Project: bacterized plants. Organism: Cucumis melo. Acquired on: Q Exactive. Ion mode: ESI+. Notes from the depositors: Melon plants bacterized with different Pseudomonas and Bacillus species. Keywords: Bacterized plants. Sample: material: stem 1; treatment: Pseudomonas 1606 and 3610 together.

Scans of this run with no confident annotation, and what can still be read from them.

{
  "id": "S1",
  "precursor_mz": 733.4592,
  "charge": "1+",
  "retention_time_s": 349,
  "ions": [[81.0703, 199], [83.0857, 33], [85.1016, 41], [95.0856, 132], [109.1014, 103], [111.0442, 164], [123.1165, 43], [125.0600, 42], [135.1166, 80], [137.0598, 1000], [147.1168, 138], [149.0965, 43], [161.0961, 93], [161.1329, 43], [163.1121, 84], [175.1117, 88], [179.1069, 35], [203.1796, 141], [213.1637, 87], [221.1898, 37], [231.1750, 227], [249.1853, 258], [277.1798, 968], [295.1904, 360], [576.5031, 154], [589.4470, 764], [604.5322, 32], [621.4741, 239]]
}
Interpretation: Fragments with one fitting formula: 163.1121 C11H15O+, 147.1168 C11H15+, 135.1166 C10H15+, 111.0442 C6H7O2+, 109.1014 C8H13+, 95.0856 C7H11+, 81.0703 C6H9+. Formula candidates: C38H71O9P2+ 0.08. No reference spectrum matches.

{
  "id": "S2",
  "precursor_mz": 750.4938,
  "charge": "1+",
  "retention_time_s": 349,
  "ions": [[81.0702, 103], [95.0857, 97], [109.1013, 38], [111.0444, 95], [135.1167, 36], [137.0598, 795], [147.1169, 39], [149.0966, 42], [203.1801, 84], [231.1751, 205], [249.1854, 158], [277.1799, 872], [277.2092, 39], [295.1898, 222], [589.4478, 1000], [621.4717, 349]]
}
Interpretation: Fragments with one fitting formula: 111.0444 C6H7O2+, 95.0857 C7H11+, 81.0702 C6H9+. Formula candidates: C45H68NO8+ 0.30. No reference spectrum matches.

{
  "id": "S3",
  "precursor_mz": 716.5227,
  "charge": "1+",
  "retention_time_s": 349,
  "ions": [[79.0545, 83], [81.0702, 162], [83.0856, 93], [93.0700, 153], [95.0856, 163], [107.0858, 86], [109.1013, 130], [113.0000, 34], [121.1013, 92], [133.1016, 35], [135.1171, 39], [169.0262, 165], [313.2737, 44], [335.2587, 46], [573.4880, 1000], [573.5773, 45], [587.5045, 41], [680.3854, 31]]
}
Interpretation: C39H75NO8P+; most likely C39H71O8P as [M+NH4]+. No structure assigned. Likely class: Glycerophospholipids.
Chance of each structure for C39H71O8P [M+NH4]+: CCC=CCC=CCC=CCCCCCCCC(=O)OC(COC(=O)CCCCCCCCCCCCCCC)COP(=O)(O)OCC: 0.30 | CCC=CCC=CCC=CCCCCCCCCCC(=O)OC(COC(=O)CCCCCCCCCCCCC)COP(=O)(O)OCC: 0.05 | CCC=CCC=CCC=CCCCCCCCC(=O)OCC(COP(=O)(O)OCC)OC(=O)CCCCCCCCCCCCCCC (in silico): 0.04 | not listed: 0.61
Peak assignments: 587.5045 = C38H67O4+ | 573.4880 = C37H65O4+ | 335.2587 = C21H35O3+ | 313.2737 = C19H37O3+ | 169.0262 = C4H10O5P+ | 121.1013 = C9H13+ | 109.1013 = C8H13+ | 107.0858 = C8H11+ | 95.0856 = C7H11+ | 93.0700 = C7H9+ | 83.0856 = C6H11+ | 81.0702 = C6H9+ | 79.0545 = C6H7+

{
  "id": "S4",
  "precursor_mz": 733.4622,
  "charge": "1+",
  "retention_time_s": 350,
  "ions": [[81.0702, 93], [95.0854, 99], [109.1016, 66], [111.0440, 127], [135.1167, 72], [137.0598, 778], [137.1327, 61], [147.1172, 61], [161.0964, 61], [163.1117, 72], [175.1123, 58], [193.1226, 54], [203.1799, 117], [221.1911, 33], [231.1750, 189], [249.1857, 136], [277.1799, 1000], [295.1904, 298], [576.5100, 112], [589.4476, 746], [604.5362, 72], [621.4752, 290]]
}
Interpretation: Fragments with one fitting formula: 163.1117 C11H15O+, 147.1172 C11H15+, 137.1327 C10H17+, 135.1167 C10H15+, 111.0440 C6H7O2+, 109.1016 C8H13+, 95.0854 C7H11+, 81.0702 C6H9+. Formula: undetermined. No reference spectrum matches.

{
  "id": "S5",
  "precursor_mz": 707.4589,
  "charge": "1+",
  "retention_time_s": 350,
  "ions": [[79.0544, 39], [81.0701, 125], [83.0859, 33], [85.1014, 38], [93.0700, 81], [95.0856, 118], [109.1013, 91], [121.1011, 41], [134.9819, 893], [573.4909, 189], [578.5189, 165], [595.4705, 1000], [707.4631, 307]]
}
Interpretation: C38H69NaO8P+; most likely C38H69O8P as [M+Na]+. No structure assigned.

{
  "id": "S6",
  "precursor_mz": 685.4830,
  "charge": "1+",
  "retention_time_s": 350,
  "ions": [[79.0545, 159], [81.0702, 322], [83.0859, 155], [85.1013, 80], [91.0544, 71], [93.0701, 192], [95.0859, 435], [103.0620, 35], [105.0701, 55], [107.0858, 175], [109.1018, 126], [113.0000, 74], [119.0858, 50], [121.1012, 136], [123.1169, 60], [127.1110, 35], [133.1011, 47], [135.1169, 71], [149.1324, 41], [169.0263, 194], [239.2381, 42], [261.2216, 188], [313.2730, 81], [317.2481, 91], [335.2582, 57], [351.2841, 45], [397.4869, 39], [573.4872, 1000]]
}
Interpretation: [M+H]+ of C38H69O8P; a weak lead is CCC=CCC=CCC=CCCCCCCCC(=O)OC(COC(=O)CCCCCCCCCCCCCCC)COP(=O)(O)OC or something close to it. Likely class: Glycerophospholipids.
Chance of each structure for C38H69O8P [M+H]+: CCC=CCC=CCC=CCCCCCCCC(=O)OC(COC(=O)CCCCCCCCCCCCCCC)COP(=O)(O)OC: 0.56 | CCC=CCC=CCC=CCCCCCCCC(=O)OCC(COP(=O)(O)OC)OC(=O)CCCCCCCCCCCCCCC (in silico): 0.05 | not listed: 0.39
Peak assignments: 573.4872 = C37H65O4+ | 335.2582 = C21H35O3+ | 317.2481 = C21H33O2+ | 313.2730 = C19H37O3+ | 261.2216 = C18H29O+ | 239.2381 = C16H31O+ | 169.0263 = C4H10O5P+ | 149.1324 = C11H17+ | 135.1169 = C10H15+ | 133.1011 = C10H13+ | 123.1169 = C9H15+ | 121.1012 = C9H13+ | 119.0858 = C9H11+ | 113.0000 = CH6O4P+ | 109.1018 = C8H13+ | 107.0858 = C8H11+ | 105.0701 = C8H9+ | 95.0859 = C7H11+ | 93.0701 = C7H9+ | 91.0544 = C7H7+ | 85.1013 = C6H13+ | 83.0859 = C6H11+ | 81.0702 = C6H9+ | 79.0545 = C6H7+

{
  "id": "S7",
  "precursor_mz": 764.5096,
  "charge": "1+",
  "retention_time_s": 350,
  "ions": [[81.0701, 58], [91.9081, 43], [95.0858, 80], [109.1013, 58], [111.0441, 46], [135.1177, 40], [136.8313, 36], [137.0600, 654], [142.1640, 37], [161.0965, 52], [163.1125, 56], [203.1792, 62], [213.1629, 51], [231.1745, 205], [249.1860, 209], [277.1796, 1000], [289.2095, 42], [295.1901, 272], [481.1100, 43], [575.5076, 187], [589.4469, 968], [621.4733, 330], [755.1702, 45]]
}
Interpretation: Fragments with one fitting formula: 163.1125 C11H15O+, 137.0600 C8H9O2+, 109.1013 C8H13+, 95.0858 C7H11+, 81.0701 C6H9+. Formula: undetermined. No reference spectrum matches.

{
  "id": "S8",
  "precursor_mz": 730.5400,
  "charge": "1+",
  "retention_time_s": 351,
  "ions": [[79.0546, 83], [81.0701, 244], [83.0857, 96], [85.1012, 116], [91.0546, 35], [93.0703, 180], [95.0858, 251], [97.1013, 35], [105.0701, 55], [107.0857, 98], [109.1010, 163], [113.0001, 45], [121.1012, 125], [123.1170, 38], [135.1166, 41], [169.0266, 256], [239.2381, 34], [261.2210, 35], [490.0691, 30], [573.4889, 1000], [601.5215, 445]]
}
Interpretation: Ion formula probably C40H77NO8P+.
Peak assignments: 601.5215 = C39H69O4+ | 573.4889 = C37H65O4+ | 169.0266 = C4H10O5P+ | 135.1166 = C10H15+ | 121.1012 = C9H13+ | 113.0001 = CH6O4P+ | 109.1010 = C8H13+ | 107.0857 = C8H11+ | 105.0701 = C8H9+ | 95.0858 = C7H11+ | 93.0703 = C7H9+ | 85.1012 = C6H13+ | 83.0857 = C6H11+ | 81.0701 = C6H9+ | 79.0546 = C6H7+

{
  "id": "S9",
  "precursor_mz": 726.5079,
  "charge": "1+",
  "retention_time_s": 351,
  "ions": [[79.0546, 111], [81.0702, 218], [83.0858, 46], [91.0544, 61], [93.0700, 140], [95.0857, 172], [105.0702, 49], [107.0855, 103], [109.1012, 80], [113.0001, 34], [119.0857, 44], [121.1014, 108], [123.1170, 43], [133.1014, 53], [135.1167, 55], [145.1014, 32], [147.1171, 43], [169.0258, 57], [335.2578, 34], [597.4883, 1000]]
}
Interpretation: [M+NH4]+ of C40H69O8P; a weak lead is CCC=CCC=CCC=CCCCCCCCC(=O)OC(COC(=O)CCCCCCCC=CCC=CCCCCC)COP(=O)(O)OC or something close to it. Likely class: Glycerophospholipids.
Chance of each structure for C40H69O8P [M+NH4]+: CCC=CCC=CCC=CCCCCCCCC(=O)OC(COC(=O)CCCCCCCC=CCC=CCCCCC)COP(=O)(O)OC: 0.66 | CCC=CCC=CCC=CCCCCCCCCCC(=O)OC(COC(=O)CCCCCCCC=CCC=CCCC)COP(=O)(O)OC: 0.04 | not listed: 0.30
Peak assignments: 597.4883 = C39H65O4+ | 169.0258 = C4H10O5P+ | 147.1171 = C11H15+ | 135.1167 = C10H15+ | 133.1014 = C10H13+ | 123.1170 = C9H15+ | 121.1014 = C9H13+ | 119.0857 = C9H11+ | 109.1012 = C8H13+ | 107.0855 = C8H11+ | 105.0702 = C8H9+ | 95.0857 = C7H11+ | 93.0700 = C7H9+ | 91.0544 = C7H7+ | 83.0858 = C6H11+ | 81.0702 = C6H9+ | 79.0546 = C6H7+

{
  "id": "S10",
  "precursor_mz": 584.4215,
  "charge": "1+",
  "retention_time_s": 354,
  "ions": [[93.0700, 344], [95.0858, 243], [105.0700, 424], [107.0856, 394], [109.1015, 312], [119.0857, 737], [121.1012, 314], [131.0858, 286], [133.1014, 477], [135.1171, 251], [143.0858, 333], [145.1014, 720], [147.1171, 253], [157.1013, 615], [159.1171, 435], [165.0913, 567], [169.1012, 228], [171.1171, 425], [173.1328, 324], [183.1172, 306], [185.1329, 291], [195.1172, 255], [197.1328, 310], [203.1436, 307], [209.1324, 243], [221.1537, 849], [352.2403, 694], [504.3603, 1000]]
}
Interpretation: Fragments with one fitting formula: 173.1328 C13H17+, 171.1171 C13H15+, 169.1012 C13H13+, 165.0913 C10H13O2+, 159.1171 C12H15+, 157.1013 C12H13+, 147.1171 C11H15+, 145.1014 C11H13+, 143.0858 C11H11+, 135.1171 C10H15+, 133.1014 C10H13+, 131.0858 C10H11+, 121.1012 C9H13+, 119.0857 C9H11+, 109.1015 C8H13+, 107.0856 C8H11+, 105.0700 C8H9+, 95.0858 C7H11+, 93.0700 C7H9+. Formula candidates: C38H54N3O2+ 0.29. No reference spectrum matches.

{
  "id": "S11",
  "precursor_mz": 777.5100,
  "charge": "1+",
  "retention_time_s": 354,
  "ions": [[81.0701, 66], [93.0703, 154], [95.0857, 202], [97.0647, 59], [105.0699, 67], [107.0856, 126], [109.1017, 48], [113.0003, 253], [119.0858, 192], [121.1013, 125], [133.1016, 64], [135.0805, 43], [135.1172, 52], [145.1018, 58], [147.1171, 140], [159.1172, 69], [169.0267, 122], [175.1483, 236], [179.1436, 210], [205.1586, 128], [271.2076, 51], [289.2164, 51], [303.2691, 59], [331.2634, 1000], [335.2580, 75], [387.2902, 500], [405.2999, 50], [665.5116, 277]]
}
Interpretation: Fragments with one fitting formula: 159.1172 C12H15+, 147.1171 C11H15+, 145.1018 C11H13+, 135.1172 C10H15+, 133.1016 C10H13+, 121.1013 C9H13+, 119.0858 C9H11+, 107.0856 C8H11+, 105.0699 C8H9+, 97.0647 C6H9O+, 95.0857 C7H11+, 93.0703 C7H9+, 81.0701 C6H9+. Formula: undetermined. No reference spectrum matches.

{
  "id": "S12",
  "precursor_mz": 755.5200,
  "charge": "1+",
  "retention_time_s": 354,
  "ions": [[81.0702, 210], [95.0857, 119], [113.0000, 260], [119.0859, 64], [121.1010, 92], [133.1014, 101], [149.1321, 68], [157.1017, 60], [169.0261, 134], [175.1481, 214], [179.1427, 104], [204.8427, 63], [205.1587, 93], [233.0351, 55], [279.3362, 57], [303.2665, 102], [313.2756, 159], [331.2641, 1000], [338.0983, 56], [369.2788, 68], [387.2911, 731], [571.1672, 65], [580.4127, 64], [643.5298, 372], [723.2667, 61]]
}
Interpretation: Fragments with one fitting formula: 157.1017 C12H13+, 149.1321 C11H17+, 133.1014 C10H13+, 121.1010 C9H13+, 119.0859 C9H11+, 95.0857 C7H11+, 81.0702 C6H9+. Formula: undetermined. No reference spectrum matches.

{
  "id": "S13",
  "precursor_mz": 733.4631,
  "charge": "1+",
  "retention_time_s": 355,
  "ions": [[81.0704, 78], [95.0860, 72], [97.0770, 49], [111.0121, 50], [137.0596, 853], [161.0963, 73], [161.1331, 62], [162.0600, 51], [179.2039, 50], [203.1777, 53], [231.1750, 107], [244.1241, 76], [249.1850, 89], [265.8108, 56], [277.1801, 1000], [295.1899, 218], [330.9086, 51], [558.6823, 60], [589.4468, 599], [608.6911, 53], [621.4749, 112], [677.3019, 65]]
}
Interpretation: Fragments with one fitting formula: 161.1331 C12H17+, 95.0860 C7H11+, 81.0704 C6H9+. Formula candidates: C38H70O11P+ 0.08. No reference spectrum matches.

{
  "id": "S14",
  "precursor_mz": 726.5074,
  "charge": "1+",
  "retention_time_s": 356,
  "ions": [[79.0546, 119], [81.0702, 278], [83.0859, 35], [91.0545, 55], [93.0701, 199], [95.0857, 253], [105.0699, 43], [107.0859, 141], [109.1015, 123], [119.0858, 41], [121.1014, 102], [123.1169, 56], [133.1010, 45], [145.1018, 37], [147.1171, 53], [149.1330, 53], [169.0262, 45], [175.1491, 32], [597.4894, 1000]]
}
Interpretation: [M+NH4]+ of C40H69O8P; a weak lead is CCC=CCC=CCC=CCCCCCCCC(=O)OC(COC(=O)CCCCCCCC=CCC=CCCCCC)COP(=O)(O)OC or something close to it. Likely class: Glycerophospholipids.
Chance of each structure for C40H69O8P [M+NH4]+: CCC=CCC=CCC=CCCCCCCCC(=O)OC(COC(=O)CCCCCCCC=CCC=CCCCCC)COP(=O)(O)OC: 0.66 | CCC=CCC=CCC=CCCCCCCCCCC(=O)OC(COC(=O)CCCCCCCC=CCC=CCCC)COP(=O)(O)OC: 0.04 | not listed: 0.30
Peak assignments: 597.4894 = C39H65O4+ | 169.0262 = C4H10O5P+ | 149.1330 = C11H17+ | 147.1171 = C11H15+ | 133.1010 = C10H13+ | 123.1169 = C9H15+ | 121.1014 = C9H13+ | 119.0858 = C9H11+ | 109.1015 = C8H13+ | 107.0859 = C8H11+ | 105.0699 = C8H9+ | 95.0857 = C7H11+ | 93.0701 = C7H9+ | 91.0545 = C7H7+ | 81.0702 = C6H9+ | 79.0546 = C6H7+

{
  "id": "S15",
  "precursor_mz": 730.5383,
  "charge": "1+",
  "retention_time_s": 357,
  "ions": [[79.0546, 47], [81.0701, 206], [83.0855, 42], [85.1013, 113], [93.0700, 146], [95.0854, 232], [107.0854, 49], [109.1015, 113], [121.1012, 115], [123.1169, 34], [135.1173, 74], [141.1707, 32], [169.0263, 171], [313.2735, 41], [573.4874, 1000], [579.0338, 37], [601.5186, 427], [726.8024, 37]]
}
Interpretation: C40H77NO8P+; most likely C40H73O8P as [M+NH4]+. No structure assigned. Likely class: Glycerophospholipids.
Chance of each structure for C40H73O8P [M+NH4]+: CCC=CCC=CCC=CCCCCCCCCCC(=O)OC(COC(=O)CCCCCCCCCCCCCCC)COP(=O)(O)OC: 0.10 | CCC=CCC=CCC=CCCCCCCCC(=O)OC(COC(=O)CCCCCCCCCCCCCCC)COP(=O)(O)OCCC (in silico): 0.05 | CCC=CCC=CCC=CCCCCCCCC(=O)OC(COC(=O)CCCCCCCCCCCCCCCCC)COP(=O)(O)OC: 0.04 | not listed: 0.81
Peak assignments: 601.5186 = C39H69O4+ | 573.4874 = C37H65O4+ | 313.2735 = C19H37O3+ | 169.0263 = C4H10O5P+ | 135.1173 = C10H15+ | 121.1012 = C9H13+ | 109.1015 = C8H13+ | 107.0854 = C8H11+ | 95.0854 = C7H11+ | 93.0700 = C7H9+ | 85.1013 = C6H13+ | 83.0855 = C6H11+ | 81.0701 = C6H9+ | 79.0546 = C6H7+

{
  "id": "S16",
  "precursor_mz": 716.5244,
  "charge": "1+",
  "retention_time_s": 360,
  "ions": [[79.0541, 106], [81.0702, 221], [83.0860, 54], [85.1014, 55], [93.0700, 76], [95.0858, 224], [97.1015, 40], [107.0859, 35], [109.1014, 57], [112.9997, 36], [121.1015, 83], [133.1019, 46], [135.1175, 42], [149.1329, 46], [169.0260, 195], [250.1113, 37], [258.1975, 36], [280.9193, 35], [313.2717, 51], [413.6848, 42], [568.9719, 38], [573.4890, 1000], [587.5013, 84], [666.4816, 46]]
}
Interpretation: C39H75NO8P+; most likely C39H71O8P as [M+NH4]+. No structure assigned. Likely class: Glycerophospholipids.
Chance of each structure for C39H71O8P [M+NH4]+: CCC=CCC=CCC=CCCCCCCCC(=O)OC(COC(=O)CCCCCCCCCCCCCCC)COP(=O)(O)OCC: 0.30 | CCC=CCC=CCC=CCCCCCCCCCC(=O)OC(COC(=O)CCCCCCCCCCCCC)COP(=O)(O)OCC: 0.05 | CCC=CCC=CCC=CCCCCCCCC(=O)OCC(COP(=O)(O)OCC)OC(=O)CCCCCCCCCCCCCCC (in silico): 0.04 | not listed: 0.61
Peak assignments: 573.4890 = C37H65O4+ | 169.0260 = C4H10O5P+ | 149.1329 = C11H17+ | 135.1175 = C10H15+ | 133.1019 = C10H13+ | 121.1015 = C9H13+ | 109.1014 = C8H13+ | 97.1015 = C7H13+ | 95.0858 = C7H11+ | 93.0700 = C7H9+ | 85.1014 = C6H13+ | 83.0860 = C6H11+ | 81.0702 = C6H9+ | 79.0541 = C6H7+

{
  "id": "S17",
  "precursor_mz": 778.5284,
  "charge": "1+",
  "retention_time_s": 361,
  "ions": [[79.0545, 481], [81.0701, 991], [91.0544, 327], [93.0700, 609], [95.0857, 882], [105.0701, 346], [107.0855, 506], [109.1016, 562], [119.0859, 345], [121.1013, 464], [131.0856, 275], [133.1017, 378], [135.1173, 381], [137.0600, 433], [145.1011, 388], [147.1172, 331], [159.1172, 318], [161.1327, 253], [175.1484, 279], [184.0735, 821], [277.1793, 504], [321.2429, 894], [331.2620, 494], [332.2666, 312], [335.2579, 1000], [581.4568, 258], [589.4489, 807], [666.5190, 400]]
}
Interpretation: Fragments with one fitting formula: 161.1327 C12H17+, 159.1172 C12H15+, 147.1172 C11H15+, 145.1011 C11H13+, 137.0600 C8H9O2+, 135.1173 C10H15+, 133.1017 C10H13+, 131.0856 C10H11+, 121.1013 C9H13+, 119.0859 C9H11+, 109.1016 C8H13+, 107.0855 C8H11+, 105.0701 C8H9+, 95.0857 C7H11+, 93.0700 C7H9+, 91.0544 C7H7+, 81.0701 C6H9+, 79.0545 C6H7+. Formula: undetermined. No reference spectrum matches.

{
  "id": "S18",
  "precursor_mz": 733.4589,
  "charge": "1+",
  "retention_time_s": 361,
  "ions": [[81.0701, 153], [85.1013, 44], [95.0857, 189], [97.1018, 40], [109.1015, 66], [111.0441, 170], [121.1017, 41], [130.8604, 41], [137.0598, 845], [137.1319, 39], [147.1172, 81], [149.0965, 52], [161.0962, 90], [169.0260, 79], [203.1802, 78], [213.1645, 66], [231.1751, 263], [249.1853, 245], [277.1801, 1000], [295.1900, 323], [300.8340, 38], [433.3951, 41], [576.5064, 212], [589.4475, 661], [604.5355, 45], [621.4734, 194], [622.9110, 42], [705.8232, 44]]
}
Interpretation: Fragments with one fitting formula: 149.0965 C10H13O+, 147.1172 C11H15+, 111.0441 C6H7O2+, 109.1015 C8H13+, 95.0857 C7H11+, 81.0701 C6H9+. Formula: undetermined. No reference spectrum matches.

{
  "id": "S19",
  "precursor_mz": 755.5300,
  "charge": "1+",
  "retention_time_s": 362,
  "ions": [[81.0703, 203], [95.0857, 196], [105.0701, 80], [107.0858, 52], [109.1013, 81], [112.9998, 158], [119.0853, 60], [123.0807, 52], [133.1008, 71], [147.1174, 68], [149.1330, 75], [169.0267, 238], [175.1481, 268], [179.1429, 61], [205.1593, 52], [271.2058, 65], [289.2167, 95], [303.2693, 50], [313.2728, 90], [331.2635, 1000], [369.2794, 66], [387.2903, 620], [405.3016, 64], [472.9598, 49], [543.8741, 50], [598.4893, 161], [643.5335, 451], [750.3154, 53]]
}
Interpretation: Fragments with one fitting formula: 149.1330 C11H17+, 147.1174 C11H15+, 133.1008 C10H13+, 123.0807 C8H11O+, 119.0853 C9H11+, 109.1013 C8H13+, 107.0858 C8H11+, 105.0701 C8H9+, 95.0857 C7H11+, 81.0703 C6H9+. Formula: undetermined. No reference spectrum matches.
